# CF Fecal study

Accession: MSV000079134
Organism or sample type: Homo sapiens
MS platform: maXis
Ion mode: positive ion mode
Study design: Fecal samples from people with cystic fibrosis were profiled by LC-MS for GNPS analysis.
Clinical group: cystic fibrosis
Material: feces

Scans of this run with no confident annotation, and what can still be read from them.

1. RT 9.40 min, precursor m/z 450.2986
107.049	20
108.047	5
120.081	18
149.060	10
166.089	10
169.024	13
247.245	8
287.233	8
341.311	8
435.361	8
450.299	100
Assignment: A weak lead: FA 18:2 amide of phenylalanine, C27H41NO3, [M+Na]+. Another ion of the same compound would help confirm this. Confidence 0.64.

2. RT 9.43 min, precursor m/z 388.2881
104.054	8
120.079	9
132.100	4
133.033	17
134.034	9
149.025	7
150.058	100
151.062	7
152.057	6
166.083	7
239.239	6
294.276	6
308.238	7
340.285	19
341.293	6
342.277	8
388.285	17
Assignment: Losses from the precursor: CH4S to 340.285. Candidate ion formulas, none certain: C21H42NO3S+, score 0.25. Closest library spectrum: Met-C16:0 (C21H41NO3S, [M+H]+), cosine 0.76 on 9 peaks; too weak to name it.

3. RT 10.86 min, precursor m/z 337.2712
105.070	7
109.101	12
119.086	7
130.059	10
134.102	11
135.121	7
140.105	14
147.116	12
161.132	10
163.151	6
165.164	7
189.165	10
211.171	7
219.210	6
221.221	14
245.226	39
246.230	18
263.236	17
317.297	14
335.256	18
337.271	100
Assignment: Fragments with one fitting formula: 119.086 C9H11+, 109.101 C8H13+, 105.070 C8H9+.

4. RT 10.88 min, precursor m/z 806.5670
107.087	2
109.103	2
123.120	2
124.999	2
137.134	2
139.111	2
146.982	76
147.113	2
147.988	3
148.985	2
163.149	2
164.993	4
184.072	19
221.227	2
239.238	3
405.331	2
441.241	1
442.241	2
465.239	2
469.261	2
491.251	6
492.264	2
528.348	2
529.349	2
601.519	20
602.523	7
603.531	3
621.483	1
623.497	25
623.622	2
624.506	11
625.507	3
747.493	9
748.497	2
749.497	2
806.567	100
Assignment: Losses from the precursor: C3H9N to 747.493. Ion formula probably C44H82NNaO8P+. Likely class: Glycerophospholipids. Confidence 0.74.

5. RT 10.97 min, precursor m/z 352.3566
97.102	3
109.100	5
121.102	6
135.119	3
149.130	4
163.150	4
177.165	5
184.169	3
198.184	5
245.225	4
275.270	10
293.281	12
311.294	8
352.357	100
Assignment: Losses from the precursor: C3H9N to 293.281. Fragments with one fitting formula: 97.102 C7H13+.

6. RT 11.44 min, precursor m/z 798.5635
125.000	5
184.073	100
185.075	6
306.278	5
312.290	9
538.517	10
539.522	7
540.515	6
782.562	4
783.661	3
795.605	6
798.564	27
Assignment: Ion C44H81NO9P+, likely [M+H]+ of C44H80NO9P; structure open. Likely class: Glycerophospholipids. Confidence 0.81.

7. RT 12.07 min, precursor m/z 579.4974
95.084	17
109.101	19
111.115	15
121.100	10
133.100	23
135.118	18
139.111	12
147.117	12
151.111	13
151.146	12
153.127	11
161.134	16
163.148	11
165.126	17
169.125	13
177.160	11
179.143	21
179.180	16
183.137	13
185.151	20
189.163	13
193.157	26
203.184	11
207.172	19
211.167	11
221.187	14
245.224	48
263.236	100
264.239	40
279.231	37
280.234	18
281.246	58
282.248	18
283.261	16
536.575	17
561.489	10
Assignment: Ion C36H67O5+, likely [M+H]+ of C36H66O5; structure open. This scan alone may not settle the call. Confidence 0.82.
Candidates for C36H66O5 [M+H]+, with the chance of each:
CCCCCCC(O)CC=CCCCCCCCC(=O)OC(CC=CCCCCCCCC(=O)O)CCCCCC 18%
CCCCCC=CCC(CCCCCCCCC(=O)O)OC(CC=CCCCCC)CCCCCCCCC(=O)O 4%
10-[(Z)-10-hydroxyoctadec-12-enoyl]oxyoctadec-12-enoic acid, CCCCCC=CCC(O)CCCCCCCCC(=O)OC(CC=CCCCCC)CCCCCCCCC(=O)O 4%
CCCCCCC(CC=CCCCCCCCC(=O)O)OC(CC=CCCCCCCCC(=O)O)CCCCCC 3%
none of these 71%

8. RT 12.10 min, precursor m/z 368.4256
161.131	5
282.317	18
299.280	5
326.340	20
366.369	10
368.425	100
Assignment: Ion formula probably C25H54N+.

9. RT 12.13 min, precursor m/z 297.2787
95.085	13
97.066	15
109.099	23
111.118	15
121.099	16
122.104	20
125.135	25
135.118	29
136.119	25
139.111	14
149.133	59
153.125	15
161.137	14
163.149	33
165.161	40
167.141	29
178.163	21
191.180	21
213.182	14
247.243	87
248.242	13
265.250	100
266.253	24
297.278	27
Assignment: Ion formula probably C19H37O2+. This scan alone may not settle the call.

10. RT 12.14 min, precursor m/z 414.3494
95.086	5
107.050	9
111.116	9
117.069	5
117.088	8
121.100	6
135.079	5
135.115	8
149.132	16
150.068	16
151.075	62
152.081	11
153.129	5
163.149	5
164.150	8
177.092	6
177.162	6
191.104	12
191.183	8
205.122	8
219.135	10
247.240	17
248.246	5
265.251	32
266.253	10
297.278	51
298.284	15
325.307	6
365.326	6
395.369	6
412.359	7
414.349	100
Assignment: Fragments with one fitting formula: 149.132 C11H17+, 117.069 C9H9+, 95.086 C7H11+. Candidate ion formulas, none certain: C24H49NO2P+, score 0.22.

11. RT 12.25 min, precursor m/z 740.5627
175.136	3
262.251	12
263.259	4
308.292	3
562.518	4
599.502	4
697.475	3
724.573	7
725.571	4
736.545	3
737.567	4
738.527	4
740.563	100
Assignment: Ion formula probably C42H78NO9+. This scan alone may not settle the call. Confidence 0.71.

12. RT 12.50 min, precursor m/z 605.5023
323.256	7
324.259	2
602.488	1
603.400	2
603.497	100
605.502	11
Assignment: Ion formula probably C36H68NaO5+. The selected precursor is its M+2 isotope peak. Confidence 0.77.

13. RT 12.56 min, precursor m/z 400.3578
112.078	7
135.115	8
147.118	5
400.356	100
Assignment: Ion formula probably C27H46NO+.
